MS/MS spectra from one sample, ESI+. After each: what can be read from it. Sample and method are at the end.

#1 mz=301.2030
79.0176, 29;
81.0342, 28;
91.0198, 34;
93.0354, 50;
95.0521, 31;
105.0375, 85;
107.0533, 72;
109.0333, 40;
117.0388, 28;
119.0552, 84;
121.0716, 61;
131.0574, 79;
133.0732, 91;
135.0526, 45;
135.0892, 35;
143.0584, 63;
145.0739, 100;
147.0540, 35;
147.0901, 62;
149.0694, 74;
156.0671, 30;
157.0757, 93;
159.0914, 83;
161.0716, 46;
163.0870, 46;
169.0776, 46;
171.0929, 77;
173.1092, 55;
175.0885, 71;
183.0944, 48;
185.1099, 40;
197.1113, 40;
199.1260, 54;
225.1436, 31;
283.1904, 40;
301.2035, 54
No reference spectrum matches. No formula scored well. Small ions: 157.0757 C10H9N2+, 79.0176 C5H3O+. It comes off at 247 s.

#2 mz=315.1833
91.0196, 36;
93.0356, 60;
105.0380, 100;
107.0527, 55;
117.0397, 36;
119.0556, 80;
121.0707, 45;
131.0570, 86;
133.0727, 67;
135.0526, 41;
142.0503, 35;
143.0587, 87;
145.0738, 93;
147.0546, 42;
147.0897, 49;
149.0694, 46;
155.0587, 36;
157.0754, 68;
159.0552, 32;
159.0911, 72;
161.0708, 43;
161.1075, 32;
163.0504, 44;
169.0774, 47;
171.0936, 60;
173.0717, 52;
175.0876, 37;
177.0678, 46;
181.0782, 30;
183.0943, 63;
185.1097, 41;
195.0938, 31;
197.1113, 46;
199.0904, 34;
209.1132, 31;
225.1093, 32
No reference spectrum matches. No formula scored well. Small ions: 161.1075 C10H13N2+. It comes off at 245 s.

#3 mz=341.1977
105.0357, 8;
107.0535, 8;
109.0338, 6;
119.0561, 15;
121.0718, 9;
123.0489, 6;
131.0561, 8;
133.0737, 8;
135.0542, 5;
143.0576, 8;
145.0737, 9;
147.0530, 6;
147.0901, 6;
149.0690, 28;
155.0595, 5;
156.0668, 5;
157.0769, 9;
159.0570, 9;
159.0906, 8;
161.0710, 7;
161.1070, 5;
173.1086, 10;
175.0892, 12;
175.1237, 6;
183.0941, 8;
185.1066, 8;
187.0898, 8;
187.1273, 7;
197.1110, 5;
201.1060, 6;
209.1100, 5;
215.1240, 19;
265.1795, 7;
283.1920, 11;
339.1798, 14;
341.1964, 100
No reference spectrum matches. No formula scored well. Small ions: 161.1070 C10H13N2+. It comes off at 248 s.

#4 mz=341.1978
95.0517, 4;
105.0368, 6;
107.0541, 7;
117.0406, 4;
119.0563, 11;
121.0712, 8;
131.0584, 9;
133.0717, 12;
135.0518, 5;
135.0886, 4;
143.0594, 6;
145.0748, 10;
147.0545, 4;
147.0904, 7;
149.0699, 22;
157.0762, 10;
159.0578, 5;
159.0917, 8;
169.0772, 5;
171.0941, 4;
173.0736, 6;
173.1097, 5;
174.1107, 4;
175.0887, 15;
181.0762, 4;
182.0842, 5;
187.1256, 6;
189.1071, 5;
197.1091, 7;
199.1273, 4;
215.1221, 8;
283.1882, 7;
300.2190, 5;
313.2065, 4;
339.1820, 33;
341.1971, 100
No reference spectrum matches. No formula scored well. Small ions: 157.0762 C10H9N2+. It comes off at 247 s.

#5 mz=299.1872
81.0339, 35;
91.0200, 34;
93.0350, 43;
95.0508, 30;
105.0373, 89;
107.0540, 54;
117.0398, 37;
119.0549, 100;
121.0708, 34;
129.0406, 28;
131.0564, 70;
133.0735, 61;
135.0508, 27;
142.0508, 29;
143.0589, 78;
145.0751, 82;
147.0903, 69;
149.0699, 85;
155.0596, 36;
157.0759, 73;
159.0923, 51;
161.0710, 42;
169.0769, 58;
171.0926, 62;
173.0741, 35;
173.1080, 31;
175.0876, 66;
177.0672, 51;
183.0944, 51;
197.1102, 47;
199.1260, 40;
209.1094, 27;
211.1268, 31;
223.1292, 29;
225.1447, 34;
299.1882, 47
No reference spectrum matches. No formula scored well. Small ions: 157.0759 C10H9N2+, 81.0339 C5H5O+. It comes off at 254 s.

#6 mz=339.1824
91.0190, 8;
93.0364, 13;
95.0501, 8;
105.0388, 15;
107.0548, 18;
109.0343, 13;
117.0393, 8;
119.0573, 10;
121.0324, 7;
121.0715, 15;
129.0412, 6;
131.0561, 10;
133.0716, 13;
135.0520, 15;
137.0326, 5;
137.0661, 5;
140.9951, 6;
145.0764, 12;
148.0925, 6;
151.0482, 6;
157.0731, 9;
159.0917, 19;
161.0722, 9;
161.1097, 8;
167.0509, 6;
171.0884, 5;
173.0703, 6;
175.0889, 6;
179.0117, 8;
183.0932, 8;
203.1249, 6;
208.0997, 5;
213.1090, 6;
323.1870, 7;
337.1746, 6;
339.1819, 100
Best ion formula, uncertain: C18H27O6+. May be an in-source fragment. It comes off at 244 s.

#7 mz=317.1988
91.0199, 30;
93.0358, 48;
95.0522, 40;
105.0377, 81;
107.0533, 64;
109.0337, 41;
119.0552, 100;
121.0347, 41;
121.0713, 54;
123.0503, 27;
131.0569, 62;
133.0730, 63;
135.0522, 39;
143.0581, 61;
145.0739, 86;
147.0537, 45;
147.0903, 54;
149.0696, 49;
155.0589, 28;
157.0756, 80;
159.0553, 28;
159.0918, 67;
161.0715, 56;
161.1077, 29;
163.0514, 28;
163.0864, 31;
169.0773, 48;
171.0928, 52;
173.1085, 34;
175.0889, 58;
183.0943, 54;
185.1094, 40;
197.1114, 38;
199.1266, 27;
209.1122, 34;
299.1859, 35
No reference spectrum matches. No formula scored well. Small ions: 161.1077 C10H13N2+, 157.0756 C10H9N2+. It comes off at 254 s.

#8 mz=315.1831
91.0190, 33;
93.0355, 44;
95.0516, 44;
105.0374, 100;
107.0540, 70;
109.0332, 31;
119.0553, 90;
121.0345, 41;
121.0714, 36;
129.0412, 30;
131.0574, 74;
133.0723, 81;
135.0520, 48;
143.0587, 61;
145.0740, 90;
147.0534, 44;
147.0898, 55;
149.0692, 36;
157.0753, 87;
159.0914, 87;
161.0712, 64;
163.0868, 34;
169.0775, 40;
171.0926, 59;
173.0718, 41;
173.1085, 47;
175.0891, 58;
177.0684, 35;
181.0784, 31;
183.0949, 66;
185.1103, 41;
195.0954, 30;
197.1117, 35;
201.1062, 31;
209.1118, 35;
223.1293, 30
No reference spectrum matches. No formula scored well. It comes off at 253 s.

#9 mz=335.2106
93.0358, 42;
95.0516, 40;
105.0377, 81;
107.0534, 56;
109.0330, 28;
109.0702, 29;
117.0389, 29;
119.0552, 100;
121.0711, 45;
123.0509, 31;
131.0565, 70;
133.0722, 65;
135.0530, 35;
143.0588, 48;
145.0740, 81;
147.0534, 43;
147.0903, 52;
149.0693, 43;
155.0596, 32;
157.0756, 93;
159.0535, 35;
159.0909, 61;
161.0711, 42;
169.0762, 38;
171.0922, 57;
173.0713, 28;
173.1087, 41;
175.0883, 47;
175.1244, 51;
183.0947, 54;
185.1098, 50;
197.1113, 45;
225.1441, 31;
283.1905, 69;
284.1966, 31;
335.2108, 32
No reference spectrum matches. No formula scored well. Small ions: 171.0922 C11H11N2+, 157.0756 C10H9N2+. It comes off at 254 s.

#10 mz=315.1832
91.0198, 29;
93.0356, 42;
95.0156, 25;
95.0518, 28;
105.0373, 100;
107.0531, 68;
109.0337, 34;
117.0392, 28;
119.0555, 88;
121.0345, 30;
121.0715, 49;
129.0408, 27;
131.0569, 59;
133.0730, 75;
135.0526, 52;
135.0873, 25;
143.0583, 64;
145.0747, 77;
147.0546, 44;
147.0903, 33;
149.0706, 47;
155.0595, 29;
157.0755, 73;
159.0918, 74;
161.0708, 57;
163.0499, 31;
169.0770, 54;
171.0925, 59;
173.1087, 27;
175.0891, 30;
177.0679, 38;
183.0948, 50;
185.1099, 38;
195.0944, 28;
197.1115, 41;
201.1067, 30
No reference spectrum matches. No formula scored well. Small ions: 157.0755 C10H9N2+. It comes off at 246 s.

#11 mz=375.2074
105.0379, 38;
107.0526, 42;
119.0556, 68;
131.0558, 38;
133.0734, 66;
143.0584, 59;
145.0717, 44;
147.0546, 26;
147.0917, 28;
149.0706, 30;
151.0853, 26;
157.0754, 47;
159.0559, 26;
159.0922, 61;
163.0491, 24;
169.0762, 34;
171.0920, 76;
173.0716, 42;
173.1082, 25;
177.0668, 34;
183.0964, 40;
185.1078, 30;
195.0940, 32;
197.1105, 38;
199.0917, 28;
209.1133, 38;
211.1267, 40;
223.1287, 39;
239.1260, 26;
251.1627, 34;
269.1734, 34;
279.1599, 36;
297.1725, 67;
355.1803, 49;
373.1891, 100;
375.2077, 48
Best ion formula, uncertain: C24H27N2O2+. It comes off at 253 s.

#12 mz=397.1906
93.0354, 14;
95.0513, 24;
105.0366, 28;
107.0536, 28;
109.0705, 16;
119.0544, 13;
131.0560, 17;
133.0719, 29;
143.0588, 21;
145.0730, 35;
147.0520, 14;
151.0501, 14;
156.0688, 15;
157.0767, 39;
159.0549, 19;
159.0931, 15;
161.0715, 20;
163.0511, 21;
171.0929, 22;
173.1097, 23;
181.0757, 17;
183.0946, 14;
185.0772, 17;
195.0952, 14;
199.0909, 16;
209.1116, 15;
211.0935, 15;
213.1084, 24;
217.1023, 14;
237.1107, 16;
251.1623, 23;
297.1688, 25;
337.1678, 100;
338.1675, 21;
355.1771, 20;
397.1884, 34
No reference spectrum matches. No formula scored well. Neutral losses: C2H4O2 to 337.1678. Small ions: 159.0549 C9H7N2O+. It comes off at 252 s.

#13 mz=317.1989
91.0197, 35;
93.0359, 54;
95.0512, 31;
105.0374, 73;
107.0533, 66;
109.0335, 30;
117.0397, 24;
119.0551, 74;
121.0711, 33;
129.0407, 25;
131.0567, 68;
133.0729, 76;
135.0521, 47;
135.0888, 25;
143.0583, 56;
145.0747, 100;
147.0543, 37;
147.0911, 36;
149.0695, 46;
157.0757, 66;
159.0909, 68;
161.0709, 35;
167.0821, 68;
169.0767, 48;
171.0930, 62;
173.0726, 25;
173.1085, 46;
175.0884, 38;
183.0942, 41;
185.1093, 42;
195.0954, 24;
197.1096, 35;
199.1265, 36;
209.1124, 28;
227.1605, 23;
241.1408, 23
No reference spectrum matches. No formula scored well. Small ions: 167.0821 C8H11N2O2+, 157.0757 C10H9N2+. It comes off at 251 s.

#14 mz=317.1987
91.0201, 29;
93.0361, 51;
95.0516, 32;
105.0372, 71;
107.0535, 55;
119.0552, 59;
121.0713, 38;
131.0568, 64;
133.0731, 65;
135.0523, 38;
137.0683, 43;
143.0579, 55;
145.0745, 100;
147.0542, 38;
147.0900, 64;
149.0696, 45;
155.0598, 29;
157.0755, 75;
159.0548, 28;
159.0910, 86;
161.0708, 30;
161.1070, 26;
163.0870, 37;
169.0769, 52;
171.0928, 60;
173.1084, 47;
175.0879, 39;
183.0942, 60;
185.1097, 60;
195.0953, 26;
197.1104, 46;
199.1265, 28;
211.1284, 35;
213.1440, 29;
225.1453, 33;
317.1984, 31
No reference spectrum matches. No formula scored well. Small ions: 161.1070 C10H13N2+, 157.0755 C10H9N2+. It comes off at 249 s.

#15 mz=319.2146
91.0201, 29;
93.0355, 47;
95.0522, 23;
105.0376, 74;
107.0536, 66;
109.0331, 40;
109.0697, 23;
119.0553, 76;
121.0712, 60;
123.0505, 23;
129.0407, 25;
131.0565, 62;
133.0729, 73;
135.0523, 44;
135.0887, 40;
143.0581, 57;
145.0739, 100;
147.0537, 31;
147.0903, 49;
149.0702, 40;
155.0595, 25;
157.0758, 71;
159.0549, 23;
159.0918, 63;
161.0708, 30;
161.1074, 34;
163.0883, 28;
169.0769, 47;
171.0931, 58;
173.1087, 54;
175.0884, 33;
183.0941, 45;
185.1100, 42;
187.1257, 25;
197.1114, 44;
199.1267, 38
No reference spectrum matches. No formula scored well. Small ions: 161.1074 C10H13N2+, 157.0758 C10H9N2+. It comes off at 248 s.

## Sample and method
Species: Sarcophyton trocheliophorum
MS platform: maXis
Extract: dichloromethane-methanol (1:1)
Latitude and longitude as deposited: 7.70 N, 134.56 E
Method: C18 reverse phase, ESI positive, maXis
Material: soft coral crude extract
Project: Sarcophyton coral samples from Palau
